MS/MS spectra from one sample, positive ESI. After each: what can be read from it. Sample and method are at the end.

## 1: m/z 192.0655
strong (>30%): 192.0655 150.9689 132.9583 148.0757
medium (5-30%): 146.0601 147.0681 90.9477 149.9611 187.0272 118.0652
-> C10H10NO3+; most likely C10H9NO3 as [M+H]+. No structure assigned. Elutes at 53 s.

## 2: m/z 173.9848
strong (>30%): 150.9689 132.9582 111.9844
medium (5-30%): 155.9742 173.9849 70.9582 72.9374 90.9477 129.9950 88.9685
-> Reads as inorganic or metal-containing ion. Elutes at 51 s.

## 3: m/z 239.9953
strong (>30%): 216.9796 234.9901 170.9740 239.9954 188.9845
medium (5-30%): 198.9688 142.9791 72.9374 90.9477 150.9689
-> Reads as inorganic or metal-containing ion. Elutes at 51 s.

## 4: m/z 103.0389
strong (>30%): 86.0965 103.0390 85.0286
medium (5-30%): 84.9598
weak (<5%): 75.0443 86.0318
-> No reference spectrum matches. No formula scored well. Losses from the precursor: H2O to 85.0286. Low-mass fragments fit 85.0286 C4H5O2+. Elutes at 46 s.

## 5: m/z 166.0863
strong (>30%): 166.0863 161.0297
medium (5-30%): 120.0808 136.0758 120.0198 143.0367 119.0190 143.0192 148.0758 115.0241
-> Ion formula probably C9H12NO2+. Elutes at 53 s.

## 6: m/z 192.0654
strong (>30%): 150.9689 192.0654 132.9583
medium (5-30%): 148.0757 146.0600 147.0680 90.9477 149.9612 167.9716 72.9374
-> C10H10NO3+; most likely C10H9NO3 as [M+H]+. No structure assigned. Much of the strong signal is not assigned to this ion. Elutes at 43 s.

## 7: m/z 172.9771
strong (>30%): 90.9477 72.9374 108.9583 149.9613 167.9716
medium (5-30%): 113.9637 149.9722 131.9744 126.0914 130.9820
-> Reads as inorganic or metal-containing ion. Elutes at 52 s.

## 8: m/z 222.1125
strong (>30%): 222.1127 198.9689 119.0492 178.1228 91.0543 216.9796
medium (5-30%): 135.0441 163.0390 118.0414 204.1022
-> The ion is C12H16NO3+. Elutes at 47 s.
Fragment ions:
  222.1127 = precursor
  204.1022 = C12H14NO2+ (loss of H2O)
  178.1228 = C11H16NO+ (loss of CO2)
  163.0390 = C9H7O3+ (loss of C3H9N)
  135.0441 = C8H7O2+ (loss of C4H9NO)
  119.0492 = C8H7O+
  118.0414 = C8H6O+•
  91.0543 = C7H7+

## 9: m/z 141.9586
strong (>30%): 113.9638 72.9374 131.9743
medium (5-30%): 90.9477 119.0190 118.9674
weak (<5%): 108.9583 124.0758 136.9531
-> Reads as inorganic or metal-containing ion. Elutes at 51 s.

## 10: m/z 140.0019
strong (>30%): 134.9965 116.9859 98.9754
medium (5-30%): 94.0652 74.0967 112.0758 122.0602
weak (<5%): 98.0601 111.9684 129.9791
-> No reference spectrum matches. No formula scored well. Elutes at 55 s.

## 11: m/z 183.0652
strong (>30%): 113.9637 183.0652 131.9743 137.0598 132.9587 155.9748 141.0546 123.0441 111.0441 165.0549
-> The ion is C9H11O4+. Elutes at 50 s.
Fragment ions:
  183.0652 = precursor
  165.0549 = C9H9O3+ (loss of H2O)
  141.0546 = C7H9O3+ (loss of C2H2O)
  137.0598 = C8H9O2+ (loss of CH2O2)
  123.0441 = C7H7O2+ (loss of C2H4O2)
  111.0441 = C6H7O2+ (loss of C3H4O2)

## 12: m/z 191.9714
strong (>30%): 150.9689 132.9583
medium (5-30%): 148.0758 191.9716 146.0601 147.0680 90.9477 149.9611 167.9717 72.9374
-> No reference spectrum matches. No formula scored well. Losses from the precursor: C2H2O to 149.9611. Elutes at 45 s.

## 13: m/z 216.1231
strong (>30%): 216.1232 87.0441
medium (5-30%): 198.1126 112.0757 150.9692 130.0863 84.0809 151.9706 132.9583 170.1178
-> C10H18NO4+; most likely C10H17NO4 as [M+H]+. No structure assigned. Elutes at 49 s.
Fragment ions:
  216.1232 = precursor
  198.1126 = C10H16NO3+ (loss of H2O)
  170.1178 = C9H16NO2+ (loss of CH2O2)
  130.0863 = C6H12NO2+ (loss of C4H6O2)
  112.0757 = C6H10NO+
  87.0441 = C4H7O2+
  84.0809 = C5H10N+

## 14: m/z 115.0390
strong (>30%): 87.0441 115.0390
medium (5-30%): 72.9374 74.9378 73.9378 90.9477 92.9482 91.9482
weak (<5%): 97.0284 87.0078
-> C5H7O3+; most likely C5H6O3 as [M+H]+. No structure assigned. This scan alone may not settle the call. Elutes at 51 s.
Fragment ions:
  115.0390 = precursor
  97.0284 = C5H5O2+ (loss of H2O)
  87.0441 = C4H7O2+ (loss of CO)
  87.0078 = C3H3O3+ (loss of C2H4)
Chance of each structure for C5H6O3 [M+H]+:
  4-hydroxy-2,3-dihydropyran-6-one, O=C1C=C(O)CCO1, p=0.08
  2,3-dihydro-1,4-dioxepin-5-one, O=C1C=COCCO1, p=0.04
  CC1=C(O)C(=O)CO1, p=0.04
  not listed, p=0.84

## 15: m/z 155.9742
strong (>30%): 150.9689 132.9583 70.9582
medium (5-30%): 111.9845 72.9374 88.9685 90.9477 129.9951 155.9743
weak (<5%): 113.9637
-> Reads as inorganic or metal-containing ion. Elutes at 50 s.

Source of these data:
Mass spectrometer: Q Exactive
Method: Scherzo column, positive ESI, Q Exactive
Run type: blank
Study: Tomato Endophyte Positive Mode
